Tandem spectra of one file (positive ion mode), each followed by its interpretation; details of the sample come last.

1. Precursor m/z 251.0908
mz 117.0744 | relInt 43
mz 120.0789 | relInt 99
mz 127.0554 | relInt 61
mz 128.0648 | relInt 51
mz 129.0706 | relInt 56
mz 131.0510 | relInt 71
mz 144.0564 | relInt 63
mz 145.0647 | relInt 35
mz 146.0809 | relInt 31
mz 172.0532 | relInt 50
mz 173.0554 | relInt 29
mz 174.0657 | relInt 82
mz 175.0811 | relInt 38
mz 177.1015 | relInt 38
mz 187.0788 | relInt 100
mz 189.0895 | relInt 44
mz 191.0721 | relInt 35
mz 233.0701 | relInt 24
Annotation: Low-mass fragments fit 146.0809 C6H12NO3+, 129.0706 C10H9+, 127.0554 C10H7+. No confident formula. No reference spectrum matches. Retention time: 702 s.

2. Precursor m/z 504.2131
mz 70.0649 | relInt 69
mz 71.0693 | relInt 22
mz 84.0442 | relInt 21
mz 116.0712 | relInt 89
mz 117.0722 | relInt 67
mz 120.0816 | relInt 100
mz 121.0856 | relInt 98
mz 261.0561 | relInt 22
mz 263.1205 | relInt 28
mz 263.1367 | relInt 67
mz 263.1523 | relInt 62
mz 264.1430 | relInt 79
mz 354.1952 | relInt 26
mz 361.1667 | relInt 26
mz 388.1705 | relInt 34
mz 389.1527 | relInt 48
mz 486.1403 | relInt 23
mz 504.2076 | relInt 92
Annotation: Tentative composition C24H31N4O8+. The selected precursor is its M+1 isotope peak. (p = 0.69). Retention time: 698 s.

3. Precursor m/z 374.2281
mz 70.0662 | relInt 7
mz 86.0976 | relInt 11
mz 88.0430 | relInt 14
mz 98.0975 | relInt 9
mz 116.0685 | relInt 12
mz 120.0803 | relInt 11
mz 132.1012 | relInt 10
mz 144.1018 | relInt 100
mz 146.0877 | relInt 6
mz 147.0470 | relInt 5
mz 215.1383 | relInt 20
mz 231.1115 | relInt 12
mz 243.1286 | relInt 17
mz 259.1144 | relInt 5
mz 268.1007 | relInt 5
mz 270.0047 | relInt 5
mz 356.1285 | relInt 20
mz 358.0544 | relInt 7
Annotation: Low-mass fragments fit 120.0803 C8H10N+, 98.0975 C6H12N+, 86.0976 C5H12N+, 70.0662 C4H8N+. No confident formula. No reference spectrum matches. Retention time: 704 s.

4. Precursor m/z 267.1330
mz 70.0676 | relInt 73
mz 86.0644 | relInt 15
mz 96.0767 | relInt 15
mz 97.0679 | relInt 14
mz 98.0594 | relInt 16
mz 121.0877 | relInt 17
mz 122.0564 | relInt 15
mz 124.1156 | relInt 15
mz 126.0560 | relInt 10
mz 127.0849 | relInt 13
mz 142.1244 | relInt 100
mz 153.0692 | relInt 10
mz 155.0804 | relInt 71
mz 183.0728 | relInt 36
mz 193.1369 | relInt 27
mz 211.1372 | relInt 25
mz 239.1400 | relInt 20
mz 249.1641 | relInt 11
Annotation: Tentative composition C13H19N2O4+. Some main peaks are unassigned, so the spectrum may be mixed. Retention time: 712 s.

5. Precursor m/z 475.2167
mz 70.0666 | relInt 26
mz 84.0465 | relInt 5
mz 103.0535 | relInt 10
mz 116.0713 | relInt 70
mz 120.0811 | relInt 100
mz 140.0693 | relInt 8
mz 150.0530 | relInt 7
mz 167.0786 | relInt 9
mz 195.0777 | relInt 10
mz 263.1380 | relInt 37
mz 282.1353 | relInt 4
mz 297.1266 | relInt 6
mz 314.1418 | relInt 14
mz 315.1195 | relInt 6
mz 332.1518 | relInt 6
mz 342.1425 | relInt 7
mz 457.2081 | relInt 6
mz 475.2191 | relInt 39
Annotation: Ion C23H31N4O7+, likely [M+H]+ of C23H30N4O7; structure open. (p = 0.74). Retention time: 698 s.
Structure candidates for C23H32N4O8 [M+H-H2O]+, most likely first: CC(O)C(NC(=O)C(N)CCC(=O)O)C(=O)NC(Cc1ccccc1)C(=O)N1CCCC1C(=O)O (in silico) 0.13; something else 0.87
Annotated peaks: 103.0535 C8H7+; 116.0713 C5H10NO2+; 120.0811 C8H10N+; 195.0777 C9H11N2O3+; 263.1380 C14H19N2O3+; 282.1353 C14H20NO5+; 314.1418 C21H18N2O+•; 315.1195 C13H19N2O7+; 457.2081 C23H29N4O6+ (H2O lost); 475.2191 C23H31N4O7+ (precursor)

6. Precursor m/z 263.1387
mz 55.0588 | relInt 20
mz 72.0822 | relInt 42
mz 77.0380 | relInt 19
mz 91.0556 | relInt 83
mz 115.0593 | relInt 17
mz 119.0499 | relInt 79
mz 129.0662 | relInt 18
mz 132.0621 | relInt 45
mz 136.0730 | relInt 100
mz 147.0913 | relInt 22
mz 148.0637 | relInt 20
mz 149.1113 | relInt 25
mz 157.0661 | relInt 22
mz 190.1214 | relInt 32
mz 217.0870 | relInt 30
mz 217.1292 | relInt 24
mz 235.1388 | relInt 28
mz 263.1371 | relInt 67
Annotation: Ion C14H19N2O3+, likely [M+H]+ of C14H18N2O3; structure open. Retention time: 702 s.

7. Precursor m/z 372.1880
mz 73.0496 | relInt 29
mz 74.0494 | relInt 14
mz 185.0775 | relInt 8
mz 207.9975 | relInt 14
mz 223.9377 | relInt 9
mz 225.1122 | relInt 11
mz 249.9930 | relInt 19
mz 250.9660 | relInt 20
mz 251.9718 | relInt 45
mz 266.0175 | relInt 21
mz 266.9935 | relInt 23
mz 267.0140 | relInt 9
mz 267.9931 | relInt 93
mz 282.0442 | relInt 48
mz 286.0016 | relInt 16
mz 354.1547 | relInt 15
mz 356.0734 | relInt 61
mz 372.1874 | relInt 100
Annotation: Composition C18H27N3NaO4+; not identified further. This ion alone may not settle the call. Some main peaks are unassigned, so the spectrum may be mixed. Retention time: 705 s.

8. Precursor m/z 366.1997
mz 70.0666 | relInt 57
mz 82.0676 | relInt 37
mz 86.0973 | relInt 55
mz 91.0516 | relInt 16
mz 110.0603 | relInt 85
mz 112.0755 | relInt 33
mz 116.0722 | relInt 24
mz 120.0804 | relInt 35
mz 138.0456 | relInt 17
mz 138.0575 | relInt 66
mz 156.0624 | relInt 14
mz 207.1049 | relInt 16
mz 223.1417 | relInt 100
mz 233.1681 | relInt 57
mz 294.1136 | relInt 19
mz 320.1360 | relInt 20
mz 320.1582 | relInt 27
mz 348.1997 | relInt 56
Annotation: Tentative composition C18H28N3O5+. The call may need more than this one scan. (p = 0.63). Retention time: 708 s.
Structure candidates for C18H27N3O5 [M+H]+, most likely first: Leu-Ser-Phe, CC(C)CC(N)C(=O)NC(CO)C(=O)NC(Cc1ccccc1)C(=O)O 0.17; Ile-Ser-Phe, CCC(C)C(N)C(=O)NC(CO)C(=O)NC(Cc1ccccc1)C(=O)O 0.06; something else 0.77
Annotated peaks: 86.0973 C5H12N+; 110.0603 C6H8NO+; 112.0755 C6H10NO+; 120.0804 C8H10N+; 138.0456 C11H6+•; 207.1049 C15H13N+•; 320.1360 C16H20N2O5+•

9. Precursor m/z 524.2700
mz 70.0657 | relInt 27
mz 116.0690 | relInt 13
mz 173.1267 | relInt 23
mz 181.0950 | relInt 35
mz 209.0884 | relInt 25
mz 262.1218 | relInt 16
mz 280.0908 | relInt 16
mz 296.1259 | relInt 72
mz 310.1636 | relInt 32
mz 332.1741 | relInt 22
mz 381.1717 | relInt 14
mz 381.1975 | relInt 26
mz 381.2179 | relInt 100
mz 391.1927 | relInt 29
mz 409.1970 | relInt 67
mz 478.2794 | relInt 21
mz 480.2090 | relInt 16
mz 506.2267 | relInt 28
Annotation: Low-mass fragments fit 70.0657 C4H8N+. No confident formula. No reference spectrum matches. Retention time: 711 s.

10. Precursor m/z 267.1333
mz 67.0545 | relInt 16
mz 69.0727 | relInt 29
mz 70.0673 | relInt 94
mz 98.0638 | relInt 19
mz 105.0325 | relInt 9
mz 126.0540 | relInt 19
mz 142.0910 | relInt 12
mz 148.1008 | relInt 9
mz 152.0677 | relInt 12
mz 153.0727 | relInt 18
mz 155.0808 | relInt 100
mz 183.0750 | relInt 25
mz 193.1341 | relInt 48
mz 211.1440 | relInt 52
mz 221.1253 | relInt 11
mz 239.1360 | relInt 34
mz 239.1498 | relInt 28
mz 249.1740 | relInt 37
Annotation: Mass differences fit C2H2O3 to 193.1341. Low-mass fragments fit 67.0545 C5H7+. No confident formula. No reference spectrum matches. Retention time: 708 s.

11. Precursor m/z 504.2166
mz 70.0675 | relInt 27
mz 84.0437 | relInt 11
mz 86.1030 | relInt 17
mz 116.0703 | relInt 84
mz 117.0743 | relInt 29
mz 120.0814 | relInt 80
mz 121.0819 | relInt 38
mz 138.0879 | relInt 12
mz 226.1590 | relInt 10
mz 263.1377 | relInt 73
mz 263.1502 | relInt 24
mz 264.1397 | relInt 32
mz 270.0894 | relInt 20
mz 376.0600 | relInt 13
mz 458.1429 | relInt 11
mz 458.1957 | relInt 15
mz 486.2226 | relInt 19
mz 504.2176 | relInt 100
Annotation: Ion C24H31N4O8+, likely [M+H]+ of C24H30N4O8; structure open. The selected precursor is its M+1 isotope peak. (p = 0.82). Retention time: 702 s.

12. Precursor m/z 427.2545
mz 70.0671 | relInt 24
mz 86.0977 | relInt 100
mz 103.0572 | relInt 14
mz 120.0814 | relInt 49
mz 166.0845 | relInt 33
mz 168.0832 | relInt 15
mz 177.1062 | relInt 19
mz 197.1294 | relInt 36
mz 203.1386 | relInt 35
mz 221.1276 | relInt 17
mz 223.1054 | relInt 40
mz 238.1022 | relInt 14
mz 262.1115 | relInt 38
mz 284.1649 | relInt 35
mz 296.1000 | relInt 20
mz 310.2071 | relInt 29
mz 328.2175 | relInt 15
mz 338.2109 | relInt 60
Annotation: Tentative composition C20H35N4O6+. (p = 0.53). Retention time: 704 s.
Annotated peaks: 120.0814 C8H10N+; 197.1294 C10H17N2O2+; 203.1386 C9H19N2O3+; 221.1276 C12H17N2O2+; 238.1022 C7H16N3O6+; 284.1649 C18H22NO2+; 296.1000 C13H16N2O6+•

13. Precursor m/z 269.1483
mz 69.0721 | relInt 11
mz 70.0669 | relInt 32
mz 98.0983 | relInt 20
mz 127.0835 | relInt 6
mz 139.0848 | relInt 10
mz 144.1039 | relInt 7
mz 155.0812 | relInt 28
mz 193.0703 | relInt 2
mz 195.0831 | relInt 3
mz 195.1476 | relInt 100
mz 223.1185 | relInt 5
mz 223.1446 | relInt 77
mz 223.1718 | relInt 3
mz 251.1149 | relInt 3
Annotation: Tentative composition C13H21N2O4+. This scan alone may not settle the call. Retention time: 699 s.

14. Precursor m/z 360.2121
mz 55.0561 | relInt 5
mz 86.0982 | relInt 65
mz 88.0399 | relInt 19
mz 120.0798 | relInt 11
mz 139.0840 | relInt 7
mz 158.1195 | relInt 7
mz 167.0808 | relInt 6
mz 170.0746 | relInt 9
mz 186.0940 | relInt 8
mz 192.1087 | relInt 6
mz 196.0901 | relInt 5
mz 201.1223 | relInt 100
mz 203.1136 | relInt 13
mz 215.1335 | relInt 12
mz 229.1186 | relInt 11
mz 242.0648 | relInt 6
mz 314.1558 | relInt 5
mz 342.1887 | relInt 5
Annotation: Ion C16H30N3O6+, likely [M+H]+ of C16H29N3O6; structure open. This scan alone may not settle the call. (p = 0.78). Retention time: 706 s.
Annotated peaks: 88.0399 C3H6NO2+; 120.0798 C8H10N+; 167.0808 C8H11N2O2+; 201.1223 C9H17N2O3+; 229.1186 C10H17N2O4+

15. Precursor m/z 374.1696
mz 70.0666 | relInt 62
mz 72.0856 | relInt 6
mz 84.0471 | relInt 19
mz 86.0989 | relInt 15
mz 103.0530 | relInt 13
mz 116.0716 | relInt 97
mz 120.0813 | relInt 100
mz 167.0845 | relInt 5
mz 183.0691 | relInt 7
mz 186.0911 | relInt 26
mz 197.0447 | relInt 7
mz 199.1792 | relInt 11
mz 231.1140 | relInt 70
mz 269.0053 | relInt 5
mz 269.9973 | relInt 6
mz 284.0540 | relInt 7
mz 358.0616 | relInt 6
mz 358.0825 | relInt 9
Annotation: Ion C19H24N3O5+, likely [M+H]+ of C19H23N3O5; structure open. This scan alone may not settle the call. (p = 0.76). Retention time: 708 s.
Structure candidates for C19H23N3O5 [M+H]+, most likely first: O=C1CCC(C(=O)NC(Cc2ccccc2)C(=O)N2CCCC2C(=O)O)N1 0.28; C=C(NC(C)=O)C(=O)NC(Cc1ccccc1)C(=O)N1CCCC1C(=O)O (in silico) 0.03; something else 0.69
Annotated peaks: 116.0716 C5H10NO2+; 120.0813 C8H10N+; 167.0845 C13H11+; 186.0911 C12H12NO+; 197.0447 C9H9O5+; 231.1140 C13H15N2O2+

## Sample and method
Source given for the study: vinegar
Acquired on: Agilent 5977B,  TripleTOF5600
This injection: material: commercial vinegar
Dataset: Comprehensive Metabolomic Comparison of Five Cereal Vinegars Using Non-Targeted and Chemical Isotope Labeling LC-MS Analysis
